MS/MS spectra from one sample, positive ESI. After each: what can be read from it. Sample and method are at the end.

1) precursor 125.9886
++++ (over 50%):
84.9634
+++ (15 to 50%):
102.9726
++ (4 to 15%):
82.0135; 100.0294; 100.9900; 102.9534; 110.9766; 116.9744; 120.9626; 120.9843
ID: Probably not a sample metabolite as such: iron adduct ion, FeC3H6N2+. A better scan would help confirm this. Estimated probability 0.87. RT 552 s.

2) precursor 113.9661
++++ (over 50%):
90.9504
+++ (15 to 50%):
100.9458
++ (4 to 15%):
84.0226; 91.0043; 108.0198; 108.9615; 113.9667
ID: Reads as inorganic or metal-containing ion. A better scan would help confirm this. Estimated probability 0.71. RT 555 s.

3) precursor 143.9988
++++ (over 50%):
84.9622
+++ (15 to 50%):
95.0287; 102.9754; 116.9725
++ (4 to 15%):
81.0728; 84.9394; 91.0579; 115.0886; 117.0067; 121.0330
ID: Reads as inorganic or metal-containing ion. A better scan would help confirm this. Estimated probability 0.58. RT 556 s.

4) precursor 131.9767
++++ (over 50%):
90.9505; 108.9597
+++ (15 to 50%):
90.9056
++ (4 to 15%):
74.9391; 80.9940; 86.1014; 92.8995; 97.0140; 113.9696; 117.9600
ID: Reads as inorganic or metal-containing ion. Estimated probability 0.80. RT 560 s.

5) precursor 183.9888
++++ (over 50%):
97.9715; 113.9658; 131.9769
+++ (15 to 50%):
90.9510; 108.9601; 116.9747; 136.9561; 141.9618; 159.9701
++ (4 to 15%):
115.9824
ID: Reads as inorganic or metal-containing ion. A better scan would help confirm this. Estimated probability 0.78. RT 566 s.

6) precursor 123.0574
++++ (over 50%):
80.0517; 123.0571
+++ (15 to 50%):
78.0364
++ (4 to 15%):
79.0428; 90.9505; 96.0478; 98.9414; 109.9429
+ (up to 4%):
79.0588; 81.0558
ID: Precursor loses HNCO to 80.0517, CH3NO to 78.0364. RT 571 s.

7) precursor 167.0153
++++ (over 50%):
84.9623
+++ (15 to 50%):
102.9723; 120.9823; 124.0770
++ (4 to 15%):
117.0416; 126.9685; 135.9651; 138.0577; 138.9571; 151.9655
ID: Reads as inorganic or metal-containing ion. A better scan would help confirm this. Estimated probability 0.72. RT 577 s.

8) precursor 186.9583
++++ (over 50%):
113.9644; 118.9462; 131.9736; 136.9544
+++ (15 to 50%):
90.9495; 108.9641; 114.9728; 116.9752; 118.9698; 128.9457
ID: Reads as inorganic or metal-containing ion. Estimated probability 0.80. RT 583 s.

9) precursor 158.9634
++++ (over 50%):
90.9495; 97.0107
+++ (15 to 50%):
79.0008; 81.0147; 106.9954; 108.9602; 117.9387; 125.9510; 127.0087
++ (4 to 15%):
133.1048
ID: Reads as inorganic or metal-containing ion. A better scan would help confirm this. Estimated probability 0.77. RT 597 s.

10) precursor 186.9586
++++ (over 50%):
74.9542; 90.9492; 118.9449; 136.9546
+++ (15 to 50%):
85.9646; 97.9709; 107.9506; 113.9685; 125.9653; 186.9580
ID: Reads as inorganic or metal-containing ion. A better scan would help confirm this. Estimated probability 0.78. RT 604 s.

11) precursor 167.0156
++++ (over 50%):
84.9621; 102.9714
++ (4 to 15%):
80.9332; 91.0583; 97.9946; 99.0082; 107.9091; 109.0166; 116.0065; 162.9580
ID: Reads as inorganic or metal-containing ion. A better scan would help confirm this. Estimated probability 0.70. RT 611 s.

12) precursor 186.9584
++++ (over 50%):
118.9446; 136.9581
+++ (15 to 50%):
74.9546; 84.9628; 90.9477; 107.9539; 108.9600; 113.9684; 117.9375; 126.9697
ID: Reads as inorganic or metal-containing ion. A better scan would help confirm this. Estimated probability 0.77. RT 628 s.

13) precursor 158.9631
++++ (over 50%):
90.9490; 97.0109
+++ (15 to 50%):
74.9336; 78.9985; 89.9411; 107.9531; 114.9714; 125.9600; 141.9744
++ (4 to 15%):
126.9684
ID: Reads as inorganic or metal-containing ion. A better scan would help confirm this. Estimated probability 0.69. RT 629 s.

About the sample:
Mass spectrometer: maXis
Run type: blank
Data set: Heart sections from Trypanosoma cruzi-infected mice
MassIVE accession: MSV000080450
